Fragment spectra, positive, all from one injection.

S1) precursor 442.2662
84.0785 | 34,
86.0956 | 35,
102.0571 | 29,
107.0494 | 72 "C7H7O+",
110.0719 | 50 "C5H8N3+",
120.0816 | 39,
129.1039 | 72,
136.0748 | 62 "C8H10NO+",
149.0574 | 76,
183.1144 | 35,
186.0942 | 30,
187.1045 | 25,
197.1248 | 34,
201.0849 | 41,
205.1324 | 230 "C12H17N2O+",
206.0862 | 28,
206.1171 | 999 "C12H16NO2+",
207.1216 | 133,
215.1357 | 26,
220.1298 | 69 "C8H18N3O4+",
231.1061 | 27,
276.2064 | 70 "C16H26N3O+",
277.1895 | 95 "C16H25N2O2+",
294.2165 | 83 "C16H28N3O2+",
312.0732 | 25,
403.1925 | 27,
425.2395 | 55,
442.2610 | 61
Result: Ion C25H36N3O4+, likely [M+H]+ of C25H35N3O4; structure open. Likely class: Phenols. Confidence 0.82. Retention 3.4 min.
Candidates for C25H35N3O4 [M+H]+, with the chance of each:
- NCCCCN(CCCNC(=O)CCc1ccc(O)cc1)C(=O)CCc1ccc(O)cc1 (in silico) 0.13
- O=C(CCc1ccc(O)cc1)NCCCCNCCCNC(=O)CCc1ccc(O)cc1 (in silico) 0.05
- something else 0.82

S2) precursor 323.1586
80.0467 | 42,
86.0959 | 44 "C5H12N+",
91.0583 | 58,
96.0849 | 95,
120.0751 | 87,
122.0643 | 56,
124.0769 | 190,
125.0452 | 42,
127.0553 | 45,
127.1004 | 41,
136.0758 | 999 "C8H10NO+",
136.9849 | 51,
137.0754 | 114,
152.0663 | 42,
162.0939 | 62,
164.0696 | 979 "C9H10NO2+",
170.0791 | 50,
173.1013 | 49,
175.0545 | 44,
177.0796 | 45,
179.0832 | 42,
182.0854 | 41,
206.0886 | 57,
215.0676 | 53,
215.1168 | 42 "C13H15N2O+",
257.1299 | 71,
258.1139 | 44,
265.1075 | 42 "C14H17O5+"
Result: Tentative composition C16H23N2O5+. A better scan would help confirm this. Confidence 0.75. Retention 3.5 min.

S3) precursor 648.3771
87.0441 | 132 "C4H7O2+",
89.0601 | 184 "C4H9O2+",
99.0460 | 355,
111.0448 | 280 "C6H7O2+",
125.0596 | 200 "C7H9O2+",
129.1030 | 51,
131.0695 | 94 "C6H11O3+",
133.0849 | 999 "C6H13O3+",
134.0926 | 83,
137.0598 | 61 "C8H9O2+",
151.0966 | 67 "C6H15O4+",
155.0698 | 349 "C8H11O3+",
156.0785 | 59,
173.0820 | 116 "C11H11NO+•",
175.0959 | 72 "C8H15O4+",
177.1126 | 343 "C8H17O4+",
185.1617 | 52,
195.1199 | 106,
199.0980 | 157 "C13H13NO+•",
200.0957 | 58,
239.1481 | 162 "C10H23O6+",
243.1219 | 116 "C12H19O5+",
261.1339 | 156 "C12H21O6+",
283.1705 | 59 "C19H23O2+",
287.1438 | 63 "C21H19O+",
331.1713 | 97,
631.3513 | 218 "C28H55O15+",
632.3564 | 66
Result: Ion C28H58NO15+, likely [M+NH4]+ of C28H54O15; structure open. Confidence 0.75. Retention 3.5 min.

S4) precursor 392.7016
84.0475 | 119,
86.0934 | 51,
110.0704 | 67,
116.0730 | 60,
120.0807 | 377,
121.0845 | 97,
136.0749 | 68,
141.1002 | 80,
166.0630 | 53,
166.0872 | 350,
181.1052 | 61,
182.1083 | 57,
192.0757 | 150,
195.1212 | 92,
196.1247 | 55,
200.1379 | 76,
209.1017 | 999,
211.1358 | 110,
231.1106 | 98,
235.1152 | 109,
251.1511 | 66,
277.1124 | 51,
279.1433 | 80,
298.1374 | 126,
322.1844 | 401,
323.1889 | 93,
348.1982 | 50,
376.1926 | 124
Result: Small ions: 120.0807 C8H10N+, 110.0704 C5H8N3+. Often a marker: 120.0807 (phenylalanine immonium); isomers are possible. No formula scored well. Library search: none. Retention 3.5 min.

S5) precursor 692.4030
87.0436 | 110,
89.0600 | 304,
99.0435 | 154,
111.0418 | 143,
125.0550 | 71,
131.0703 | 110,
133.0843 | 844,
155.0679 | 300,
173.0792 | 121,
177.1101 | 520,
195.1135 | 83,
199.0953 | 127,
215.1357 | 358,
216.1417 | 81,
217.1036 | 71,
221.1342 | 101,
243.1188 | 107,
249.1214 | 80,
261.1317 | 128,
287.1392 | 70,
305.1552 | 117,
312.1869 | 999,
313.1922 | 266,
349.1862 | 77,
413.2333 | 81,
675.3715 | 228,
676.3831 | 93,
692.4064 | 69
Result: The ion is C30H62NO16+. A better scan would help confirm this. Retention 3.6 min.

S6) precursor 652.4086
87.0461 | 53,
89.0597 | 485 "C4H9O2+ (*CCOCCO)",
117.0899 | 25,
131.0702 | 46 "C6H11O3+",
133.0848 | 999 "C6H13O3+ (*CCOCCOCCO)",
134.0892 | 70,
143.1167 | 18,
147.0743 | 18,
161.1147 | 15,
175.0960 | 54 "C8H15O4+",
177.1102 | 598,
178.1132 | 29,
179.1211 | 16,
201.1204 | 19,
219.1196 | 47,
221.1387 | 97 "C10H21O5+ (*CCOCCOCCOCCOCCO)",
222.1374 | 32,
223.1499 | 14,
229.1498 | 15,
239.1436 | 22,
265.1591 | 31,
309.1865 | 25,
327.1984 | 18,
353.2073 | 23,
635.3736 | 120,
636.3717 | 24,
637.3881 | 18,
652.4078 | 50 "C28H62NO15+ (precursor)"
Result: [M+NH4]+ of C28H58O15, probably HO-PEG14-OH, OCCOCCOCCOCCOCCOCCOCCOCCOCCOCCOCCOCCOCCOCCO. Confidence 0.85. Retention 3.6 min.
Candidates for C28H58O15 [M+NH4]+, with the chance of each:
- HO-PEG14-OH, OCCOCCOCCOCCOCCOCCOCCOCCOCCOCCOCCOCCOCCOCCO 0.85
- something else 0.15

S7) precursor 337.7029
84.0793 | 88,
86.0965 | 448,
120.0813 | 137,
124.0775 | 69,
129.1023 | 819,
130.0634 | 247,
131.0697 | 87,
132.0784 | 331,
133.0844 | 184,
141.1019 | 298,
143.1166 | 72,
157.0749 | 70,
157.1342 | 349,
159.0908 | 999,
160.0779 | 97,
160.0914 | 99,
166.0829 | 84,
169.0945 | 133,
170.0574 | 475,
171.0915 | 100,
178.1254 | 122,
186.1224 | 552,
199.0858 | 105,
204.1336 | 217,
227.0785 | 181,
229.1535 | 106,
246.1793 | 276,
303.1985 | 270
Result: Small ions: 129.1023 C6H13N2O+, 120.0813 C8H10N+, 86.0965 C5H12N+. Often a marker: 86.0965 (leucine or isoleucine immonium); isomers are possible. No formula scored well. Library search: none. Retention 3.6 min.

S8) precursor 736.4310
87.0435 | 270 "C4H7O2+",
89.0591 | 379 "C4H9O2+",
99.0438 | 186 "C5H7O2+",
111.0425 | 169,
131.0706 | 107 "C6H11O3+",
133.0848 | 999 "C6H13O3+",
134.0875 | 56,
155.0689 | 405 "C8H11O3+",
156.0742 | 61,
173.0786 | 148,
175.0933 | 94,
177.1102 | 602,
178.1127 | 66,
199.0971 | 205 "C10H15O4+",
201.1171 | 66,
219.1196 | 98,
221.1324 | 90 "C17H17+",
239.1455 | 78,
243.1140 | 122,
261.1312 | 166 "C12H21O6+",
265.1656 | 91 "C12H25O6+",
283.1678 | 74 "C19H23O2+",
287.1434 | 126 "C21H19O+",
305.1589 | 73 "C14H25O7+",
437.2282 | 65,
719.4014 | 137 "C32H63O17+",
720.3992 | 117 "C31H62NO17+",
736.4255 | 115 "C32H66NO17+ (precursor)"
Result: Tentative composition C32H66NO17+. Confidence 0.56. Retention 3.6 min.

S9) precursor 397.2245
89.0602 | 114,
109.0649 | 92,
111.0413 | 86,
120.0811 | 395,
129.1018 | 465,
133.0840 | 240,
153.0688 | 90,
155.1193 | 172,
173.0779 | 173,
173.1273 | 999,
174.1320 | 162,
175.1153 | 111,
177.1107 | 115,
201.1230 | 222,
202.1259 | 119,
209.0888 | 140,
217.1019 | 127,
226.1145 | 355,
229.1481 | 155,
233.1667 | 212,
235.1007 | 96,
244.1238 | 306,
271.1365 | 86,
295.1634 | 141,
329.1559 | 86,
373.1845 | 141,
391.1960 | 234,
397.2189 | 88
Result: Small ions: 120.0811 C8H10N+, 109.0649 C7H9O+, 89.0602 C4H9O2+. Often a marker: 120.0811 (phenylalanine immonium); isomers are possible. No formula scored well. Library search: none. Retention 3.6 min.

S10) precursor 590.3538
86.0953 | 67 "C5H12N+",
116.0705 | 225 "C5H10NO2+",
127.0721 | 39,
136.0746 | 308 "C8H10NO+",
156.0756 | 57 "C6H10N3O2+",
157.0927 | 48,
185.1620 | 588,
186.1718 | 90 "C8H20N5+",
187.0970 | 44,
188.1053 | 39,
199.0657 | 50,
199.1439 | 48 "C10H19N2O2+",
213.1571 | 999,
214.1539 | 75 "C10H20N3O2+",
215.1357 | 118,
227.1743 | 51 "C12H23N2O2+",
233.1686 | 44,
235.1383 | 221 "C8H19N4O4+",
236.1431 | 67,
263.1467 | 39,
264.1421 | 55,
279.1295 | 451 "C9H19N4O6+",
280.1390 | 70,
298.1628 | 50,
312.2248 | 344 "C11H30N5O5+",
313.2274 | 48,
316.1205 | 71,
475.2939 | 53
Result: Ion C30H48N5O7+, likely [M+H]+ of C30H47N5O7; structure open. Confidence 0.71. Retention 3.6 min.
Candidates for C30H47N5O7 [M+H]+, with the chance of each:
- CC(C)CC(N)C(=O)NC(C(=O)NC(C(=O)NC(Cc1ccc(O)cc1)C(=O)N1CCCC1C(=O)O)C(C)C)C(C)C 0.38
- something else 0.62

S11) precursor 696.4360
87.0444 | 66 "C4H7O2+",
89.0593 | 400 "C4H9O2+ (*CCOCCO)",
90.0598 | 24,
115.0765 | 33,
117.0874 | 17,
131.0708 | 70 "C6H11O3+",
133.0849 | 999 "C6H13O3+ (*CCOCCOCCO)",
134.0898 | 76,
135.0983 | 25,
175.0955 | 58 "C8H15O4+",
177.1102 | 707,
178.1144 | 54,
179.1228 | 19,
219.1238 | 22,
221.1375 | 138 "C10H21O5+ (*CCOCCOCCOCCOCCO)",
222.1423 | 30,
229.1572 | 19,
239.1462 | 36,
265.1626 | 86 "C12H25O6+ (*CCOCCOCCOCCOCCOCCO)",
283.1703 | 59 "C19H23O2+",
309.1836 | 29,
353.2192 | 35,
397.2406 | 19,
459.2737 | 22,
551.2643 | 17,
679.4089 | 141 "C30H63O16+",
680.4102 | 62,
696.4358 | 102 "C30H66NO16+ (precursor)"
Result: [M+NH4]+ of C30H62O16, probably HO-PEG15-OH, OCCOCCOCCOCCOCCOCCOCCOCCOCCOCCOCCOCCOCCOCCOCCO. Confidence 0.74. Retention 3.7 min.
Candidates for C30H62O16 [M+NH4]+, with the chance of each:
- HO-PEG15-OH, OCCOCCOCCOCCOCCOCCOCCOCCOCCOCCOCCOCCOCCOCCOCCO 0.74
- something else 0.26

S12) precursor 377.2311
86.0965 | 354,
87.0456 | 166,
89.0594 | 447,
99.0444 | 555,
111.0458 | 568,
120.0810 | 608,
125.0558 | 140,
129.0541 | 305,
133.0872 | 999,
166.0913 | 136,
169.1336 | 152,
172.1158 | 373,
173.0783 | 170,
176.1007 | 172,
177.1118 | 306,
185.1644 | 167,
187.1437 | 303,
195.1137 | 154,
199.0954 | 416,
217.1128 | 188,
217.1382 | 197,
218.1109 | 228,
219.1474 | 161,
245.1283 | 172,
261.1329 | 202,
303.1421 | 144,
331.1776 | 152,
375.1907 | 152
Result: Small ions: 169.1336 C9H17N2O+, 120.0810 C8H10N+, 99.0444 C5H7O2+, 89.0594 C4H9O2+, 86.0965 C5H12N+. Often a marker: 120.0810 (phenylalanine immonium), 89.0594 (polyethylene glycol unit), 86.0965 (leucine or isoleucine immonium); isomers are possible. No formula scored well. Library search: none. Retention 3.7 min.

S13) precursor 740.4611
87.0444 | 116 "C4H7O2+",
89.0593 | 375 "C4H9O2+",
113.0683 | 38,
131.0701 | 168 "C6H11O3+",
133.0865 | 999 "C6H13O3+",
134.0868 | 64,
138.0580 | 34,
175.0989 | 113 "C11H13NO+•",
177.1120 | 921 "C8H17O4+",
178.1183 | 77,
185.1586 | 33,
186.1232 | 47,
215.1426 | 41 "C15H19O+",
219.1267 | 71,
221.1407 | 191 "C13H19NO2+•",
222.1381 | 68,
223.1518 | 44,
224.1595 | 33,
235.1042 | 45,
267.1722 | 59 "C19H23O+",
309.1870 | 106,
397.2428 | 59 "C18H37O9+",
441.2745 | 76,
485.2679 | 44,
557.2198 | 45,
723.4321 | 170 "C32H67O17+",
724.4356 | 67,
740.4575 | 192 "C32H70NO17+ (precursor)"
Result: [M+NH4]+ of C32H66O17; best candidate, uncertain: HO-PEG16-OH, OCCOCCOCCOCCOCCOCCOCCOCCOCCOCCOCCOCCOCCOCCOCCOCCO. Confidence 0.66. Retention 3.7 min.
Candidates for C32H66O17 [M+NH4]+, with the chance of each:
- HO-PEG16-OH, OCCOCCOCCOCCOCCOCCOCCOCCOCCOCCOCCOCCOCCOCCOCCOCCO 0.66
- something else 0.34

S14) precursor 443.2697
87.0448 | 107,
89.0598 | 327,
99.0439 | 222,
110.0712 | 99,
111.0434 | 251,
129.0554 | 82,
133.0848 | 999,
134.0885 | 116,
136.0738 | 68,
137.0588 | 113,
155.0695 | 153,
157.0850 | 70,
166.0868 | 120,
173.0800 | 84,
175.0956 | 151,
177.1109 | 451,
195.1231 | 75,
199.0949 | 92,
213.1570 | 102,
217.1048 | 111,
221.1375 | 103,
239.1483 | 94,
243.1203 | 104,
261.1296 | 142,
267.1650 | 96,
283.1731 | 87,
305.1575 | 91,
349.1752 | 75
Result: Small ions: 166.0868 C9H12NO2+, 129.0554 C6H9O3+, 89.0598 C4H9O2+, 87.0448 C4H7O2+. Often a marker: 89.0598 (polyethylene glycol unit); isomers are possible. No formula scored well. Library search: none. Retention 3.8 min.

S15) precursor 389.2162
85.0391 | 20,
86.0962 | 87 "C5H12N+",
87.0949 | 21,
93.0694 | 30,
99.0582 | 18,
118.0666 | 42,
120.0765 | 26,
130.0678 | 27,
132.0783 | 62,
135.0921 | 17,
142.0641 | 40,
144.0794 | 79 "C10H10N+",
146.0592 | 291 "C9H8NO+",
147.0602 | 21,
149.0268 | 30,
157.1345 | 118,
159.0900 | 194,
160.0856 | 21,
170.0604 | 56 "C11H8NO+",
171.0616 | 19,
188.0702 | 999 "C11H10NO2+",
189.0766 | 128 "C9H9N4O+",
189.1240 | 23,
193.0950 | 19,
194.0999 | 17,
205.0968 | 28,
205.1242 | 17,
269.1503 | 18
Result: [M+H]+ of C20H28N4O4; a weak lead is CC(C)CC(NC(=O)C(C)N)C(=O)NC(Cc1c[nH]c2ccccc12)C(=O)O or something close to it. Likely class: Polypeptides. Confidence 0.52. Retention 3.8 min.
Candidates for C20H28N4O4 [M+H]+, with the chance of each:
- CC(C)CC(NC(=O)C(C)N)C(=O)NC(Cc1c[nH]c2ccccc12)C(=O)O 0.31
- CCC(C)C(NC(=O)C(C)N)C(=O)NC(Cc1c[nH]c2ccccc12)C(=O)O 0.04
- something else 0.65

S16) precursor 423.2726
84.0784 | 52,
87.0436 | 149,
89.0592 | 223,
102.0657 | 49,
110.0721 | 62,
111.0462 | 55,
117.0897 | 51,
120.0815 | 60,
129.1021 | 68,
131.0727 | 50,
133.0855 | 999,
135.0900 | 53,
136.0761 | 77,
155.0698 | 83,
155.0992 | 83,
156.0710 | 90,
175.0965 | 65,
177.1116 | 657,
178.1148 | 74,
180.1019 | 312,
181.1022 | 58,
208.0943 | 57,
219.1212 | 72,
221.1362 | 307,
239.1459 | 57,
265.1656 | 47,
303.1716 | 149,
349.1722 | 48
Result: Small ions: 136.0761 C8H10NO+, 120.0815 C8H10N+, 89.0592 C4H9O2+, 87.0436 C4H7O2+. Often a marker: 89.0592 (polyethylene glycol unit); isomers are possible. No formula scored well. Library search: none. Retention 3.8 min.

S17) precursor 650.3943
87.0443 | 78 "C4H7O2+",
89.0605 | 158 "C4H9O2+",
133.0861 | 999 "C6H13O3+",
155.0687 | 99,
177.1122 | 562 "C8H17O4+",
178.1168 | 112,
195.1215 | 337 "C8H19O5+",
199.0951 | 191 "C10H15O4+",
201.1155 | 79,
219.1205 | 94,
221.1373 | 176 "C10H21O5+",
239.1484 | 324 "C10H23O6+",
243.1223 | 97 "C12H19O5+",
261.1345 | 89,
265.1629 | 138 "C12H25O6+",
283.1718 | 212,
287.1482 | 226 "C14H23O6+",
305.1612 | 100 "C17H23NO4+•",
327.1980 | 298 "C24H25N+•",
331.1749 | 171 "C16H27O7+",
349.1805 | 91 "C23H25O3+",
371.2338 | 184,
375.1985 | 186,
393.2062 | 77,
415.2511 | 151 "C18H39O10+",
419.2312 | 138,
437.2294 | 107,
463.2521 | 112
Result: Tentative composition C28H60NO15+. A better scan would help confirm this. Confidence 0.73. Retention 3.9 min.

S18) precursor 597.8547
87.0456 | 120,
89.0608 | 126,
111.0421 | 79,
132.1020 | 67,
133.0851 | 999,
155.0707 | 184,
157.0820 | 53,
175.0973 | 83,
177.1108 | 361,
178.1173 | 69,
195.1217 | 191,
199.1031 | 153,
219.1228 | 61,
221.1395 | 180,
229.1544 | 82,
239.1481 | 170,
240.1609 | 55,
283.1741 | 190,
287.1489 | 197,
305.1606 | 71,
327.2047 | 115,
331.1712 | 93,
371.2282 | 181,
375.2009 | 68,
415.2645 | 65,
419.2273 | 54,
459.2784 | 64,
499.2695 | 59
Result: Small ions: 155.0707 C8H11O3+, 132.1020 C6H14NO2+. No formula scored well. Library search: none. Retention 3.9 min.

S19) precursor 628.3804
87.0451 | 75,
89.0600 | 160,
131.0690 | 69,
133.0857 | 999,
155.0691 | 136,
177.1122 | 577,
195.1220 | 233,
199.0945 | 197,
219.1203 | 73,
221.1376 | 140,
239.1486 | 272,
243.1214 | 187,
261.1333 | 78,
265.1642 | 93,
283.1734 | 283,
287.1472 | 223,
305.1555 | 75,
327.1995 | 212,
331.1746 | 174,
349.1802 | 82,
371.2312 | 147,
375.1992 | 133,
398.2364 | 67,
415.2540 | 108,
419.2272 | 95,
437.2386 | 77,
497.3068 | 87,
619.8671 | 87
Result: Small ions: 89.0600 C4H9O2+. Often a marker: 89.0600 (polyethylene glycol unit); isomers are possible. Tentative formulas, best first: C36H54NO8+ (score 0.39, explains 92%). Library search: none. Retention 3.9 min.

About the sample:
Organisms in the study include: Homo sapiens, Bacteria
Acquired on: Orbitrap Fusion
Preparation in this study: Fecal samples; TMT MS3 quantitative proteomics on Orbitrap Fusion; metabolomics by LC-MS/MS on Bruker Maxis qTOF.
Data set: UC Severity Multiomics MSV000082094
Keywords: Ulcerative Colitis, Metaproteomics, Quantitative Proteomics
